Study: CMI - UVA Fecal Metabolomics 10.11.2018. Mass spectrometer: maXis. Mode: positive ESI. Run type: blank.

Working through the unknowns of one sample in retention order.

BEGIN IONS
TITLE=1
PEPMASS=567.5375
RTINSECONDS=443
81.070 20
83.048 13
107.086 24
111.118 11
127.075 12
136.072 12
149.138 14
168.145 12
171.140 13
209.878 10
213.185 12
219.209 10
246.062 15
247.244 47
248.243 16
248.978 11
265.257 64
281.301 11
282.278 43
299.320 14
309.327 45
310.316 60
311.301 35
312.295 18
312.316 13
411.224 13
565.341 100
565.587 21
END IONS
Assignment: Best ion formula, uncertain: C36H71O4+. This scan alone may not settle the call. Much of the strong signal is not assigned to this ion.

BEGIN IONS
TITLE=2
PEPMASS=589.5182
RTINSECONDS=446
79.055 5 C6H7+
81.071 7 C6H9+
95.085 6 C7H11+
97.065 8 C6H9O+
97.102 5 C7H13+
98.105 5
99.081 5 C6H11O+
121.102 8 C9H13+
125.095 4 C6H14NaO+
125.132 4 C9H17+
149.132 12 C11H17+
151.150 4
167.179 6 C12H23+
174.899 5
178.164 4
213.194 8
227.198 7
247.240 15
248.247 7
265.257 38
311.227 10
311.297 50 C20H39O2+
384.733 4
486.882 5
586.528 5
587.487 5
587.560 7
589.519 100 C36H70NaO4+ (precursor)
END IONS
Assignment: Likely formula C36H70O4 ([M+Na]+, ion C36H70NaO4+). This ion alone may not settle the call.

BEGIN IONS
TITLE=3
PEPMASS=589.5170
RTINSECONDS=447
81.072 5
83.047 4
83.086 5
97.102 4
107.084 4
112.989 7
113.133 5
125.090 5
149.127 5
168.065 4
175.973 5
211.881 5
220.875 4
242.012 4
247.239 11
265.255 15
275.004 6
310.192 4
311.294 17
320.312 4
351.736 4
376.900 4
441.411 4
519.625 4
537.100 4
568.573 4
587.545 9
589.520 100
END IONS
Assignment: Best ion formula, uncertain: C36H70NaO4+. This ion alone may not settle the call.
